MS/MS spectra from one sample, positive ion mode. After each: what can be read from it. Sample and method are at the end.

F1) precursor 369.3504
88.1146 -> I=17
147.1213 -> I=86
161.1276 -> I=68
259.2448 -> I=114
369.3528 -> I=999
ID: Ion formula probably C27H45+. May be an in-source fragment. RT 9.0 min.

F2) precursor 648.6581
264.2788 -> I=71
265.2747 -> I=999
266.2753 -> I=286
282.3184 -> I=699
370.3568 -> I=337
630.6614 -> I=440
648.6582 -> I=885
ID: Ion formula probably C43H84NO2+. What was isolated is the M+2 isotope of that ion. RT 9.1 min.

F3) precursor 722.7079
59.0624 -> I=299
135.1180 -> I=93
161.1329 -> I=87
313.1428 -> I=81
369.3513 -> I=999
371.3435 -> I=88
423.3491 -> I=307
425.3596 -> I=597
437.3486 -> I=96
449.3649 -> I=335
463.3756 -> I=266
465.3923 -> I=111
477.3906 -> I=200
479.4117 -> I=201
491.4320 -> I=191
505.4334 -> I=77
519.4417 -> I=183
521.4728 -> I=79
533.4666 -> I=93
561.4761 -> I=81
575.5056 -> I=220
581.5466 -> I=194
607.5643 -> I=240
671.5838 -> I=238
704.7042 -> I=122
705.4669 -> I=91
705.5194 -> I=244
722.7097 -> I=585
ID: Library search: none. Formula: undetermined. Losses from the precursor: H2O to 704.7042. Fragments with one fitting formula: 161.1329 C12H17+, 135.1180 C10H15+. RT 9.1 min.

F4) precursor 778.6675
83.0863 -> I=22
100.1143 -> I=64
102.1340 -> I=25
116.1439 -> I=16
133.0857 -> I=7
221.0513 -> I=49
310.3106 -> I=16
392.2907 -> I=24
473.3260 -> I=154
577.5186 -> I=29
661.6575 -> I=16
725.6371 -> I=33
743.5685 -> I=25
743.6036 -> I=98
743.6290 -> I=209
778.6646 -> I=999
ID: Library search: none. Formula: undetermined. Fragments with one fitting formula: 116.1439 C7H18N+, 83.0863 C6H11+. RT 9.1 min.

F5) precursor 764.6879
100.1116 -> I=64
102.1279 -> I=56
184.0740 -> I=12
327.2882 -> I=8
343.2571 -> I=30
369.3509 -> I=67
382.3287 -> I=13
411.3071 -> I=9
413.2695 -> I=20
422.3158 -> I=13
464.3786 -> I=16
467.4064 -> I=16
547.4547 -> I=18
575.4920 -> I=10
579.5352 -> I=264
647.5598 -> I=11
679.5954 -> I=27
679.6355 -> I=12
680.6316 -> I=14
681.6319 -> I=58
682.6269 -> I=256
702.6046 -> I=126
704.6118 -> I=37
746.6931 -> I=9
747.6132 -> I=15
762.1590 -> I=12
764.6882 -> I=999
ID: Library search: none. Formula: undetermined. Fragments with one fitting formula: 102.1279 C6H16N+, 100.1116 C6H14N+. RT 9.2 min.

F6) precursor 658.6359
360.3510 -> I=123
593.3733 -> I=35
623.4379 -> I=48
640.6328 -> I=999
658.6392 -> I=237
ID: Likely inorganic or metal-containing ion. A better scan would help confirm this. RT 9.3 min.

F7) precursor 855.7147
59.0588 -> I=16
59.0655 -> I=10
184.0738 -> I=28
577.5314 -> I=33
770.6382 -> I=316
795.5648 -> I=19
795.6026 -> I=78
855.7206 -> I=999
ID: Ion formula probably C53H95N2O6+. Another ion of the same compound would help confirm this. RT 9.5 min.

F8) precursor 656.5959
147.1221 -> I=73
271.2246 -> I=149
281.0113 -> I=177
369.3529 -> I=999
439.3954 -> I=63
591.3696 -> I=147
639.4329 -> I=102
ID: C43H78NO3+; most likely C43H74O3 as [M+NH4]+. No structure assigned. RT 9.5 min.
Peaks: m/z 369.3529 C27H45+; m/z 439.3954 C31H51O+

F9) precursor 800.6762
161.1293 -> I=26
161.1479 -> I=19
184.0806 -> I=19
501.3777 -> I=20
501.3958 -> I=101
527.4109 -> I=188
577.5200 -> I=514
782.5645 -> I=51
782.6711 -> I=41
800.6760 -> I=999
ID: Ion formula probably C50H90NO6+. RT 9.6 min.
Peaks: m/z 501.3958 C32H53O4+; m/z 527.4109 C34H55O4+; m/z 577.5200 C37H69O4+; m/z 782.6711 C50H88NO5+ loss of H2O; m/z 800.6760 precursor

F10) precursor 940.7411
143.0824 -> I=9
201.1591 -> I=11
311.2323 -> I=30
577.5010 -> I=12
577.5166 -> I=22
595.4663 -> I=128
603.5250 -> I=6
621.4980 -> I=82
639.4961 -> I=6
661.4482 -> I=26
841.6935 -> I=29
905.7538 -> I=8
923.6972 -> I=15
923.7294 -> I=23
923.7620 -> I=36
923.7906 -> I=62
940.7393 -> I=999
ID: Ion formula probably C61H98NO6+. RT 9.6 min.

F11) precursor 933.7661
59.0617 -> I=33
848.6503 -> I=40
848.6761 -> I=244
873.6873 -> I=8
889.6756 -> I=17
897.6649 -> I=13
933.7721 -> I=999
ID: A weak lead: PS O-46:1, C52H102NO9P, [M+NH4]+. A better scan would help confirm this. RT 9.7 min.
Peaks: m/z 848.6761 C47H95NO9P+ loss of C5H11N; m/z 933.7721 precursor

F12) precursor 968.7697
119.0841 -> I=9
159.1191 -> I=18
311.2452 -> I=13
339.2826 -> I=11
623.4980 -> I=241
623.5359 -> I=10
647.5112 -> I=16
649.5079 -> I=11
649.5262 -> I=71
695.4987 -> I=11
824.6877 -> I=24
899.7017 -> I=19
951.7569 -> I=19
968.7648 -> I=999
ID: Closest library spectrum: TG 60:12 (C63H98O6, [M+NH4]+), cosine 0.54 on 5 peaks; too weak to name it. Formula: undetermined. RT 9.9 min.

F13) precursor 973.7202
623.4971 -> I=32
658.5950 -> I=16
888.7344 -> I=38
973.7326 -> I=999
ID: Ion formula probably C63H98NaO6+. RT 9.9 min.
Peaks: m/z 658.5950 C43H78O4+•; m/z 973.7326 precursor

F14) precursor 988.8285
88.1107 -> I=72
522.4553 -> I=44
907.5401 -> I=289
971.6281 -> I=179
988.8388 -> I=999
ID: Ion formula probably C64H110NO6+. A better scan would help confirm this. RT 9.9 min.

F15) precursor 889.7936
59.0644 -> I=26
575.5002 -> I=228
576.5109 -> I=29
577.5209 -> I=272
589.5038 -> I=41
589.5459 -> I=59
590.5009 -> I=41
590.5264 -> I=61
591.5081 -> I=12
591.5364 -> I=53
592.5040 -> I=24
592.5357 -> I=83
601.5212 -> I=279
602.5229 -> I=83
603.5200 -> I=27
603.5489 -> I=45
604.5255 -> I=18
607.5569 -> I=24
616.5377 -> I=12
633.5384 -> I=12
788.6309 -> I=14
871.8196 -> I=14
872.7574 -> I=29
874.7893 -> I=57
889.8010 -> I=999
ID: Ion formula probably C55H105N2O6+. Another ion of the same compound would help confirm this. RT 10.4 min.
Peaks: m/z 575.5002 C32H67N2O6+; m/z 590.5009 C36H66N2O4+•; m/z 592.5357 C37H70NO4+; m/z 601.5212 C39H69O4+; m/z 603.5489 C38H71N2O3+; m/z 889.8010 precursor

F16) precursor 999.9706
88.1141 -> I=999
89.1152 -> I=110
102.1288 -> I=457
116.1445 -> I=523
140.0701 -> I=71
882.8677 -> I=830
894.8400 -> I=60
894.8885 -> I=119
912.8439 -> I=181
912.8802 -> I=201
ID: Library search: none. Formula: undetermined. Fragments with one fitting formula: 116.1445 C7H18N+, 102.1288 C6H16N+. RT 10.5 min.

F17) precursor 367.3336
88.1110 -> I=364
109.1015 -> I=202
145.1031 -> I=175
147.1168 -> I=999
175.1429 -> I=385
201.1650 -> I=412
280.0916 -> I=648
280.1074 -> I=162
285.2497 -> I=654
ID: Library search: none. Formula: undetermined. Fragments with one fitting formula: 147.1168 C11H15+, 109.1015 C8H13+. RT 10.5 min.

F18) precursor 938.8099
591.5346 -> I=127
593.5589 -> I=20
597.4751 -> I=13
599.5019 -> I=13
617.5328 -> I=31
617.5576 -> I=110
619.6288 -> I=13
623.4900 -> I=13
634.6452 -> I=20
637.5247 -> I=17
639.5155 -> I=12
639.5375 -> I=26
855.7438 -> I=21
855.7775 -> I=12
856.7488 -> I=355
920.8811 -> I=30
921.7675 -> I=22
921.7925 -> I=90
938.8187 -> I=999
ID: The ion is C60H108NO6+. RT 10.5 min.

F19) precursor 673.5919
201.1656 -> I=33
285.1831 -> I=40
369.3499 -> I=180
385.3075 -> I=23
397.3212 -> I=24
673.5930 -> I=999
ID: The ion is C47H77O2+. A better scan would help confirm this. RT 10.6 min.

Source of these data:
Method: positive mode
Run type: pooled QC
Project: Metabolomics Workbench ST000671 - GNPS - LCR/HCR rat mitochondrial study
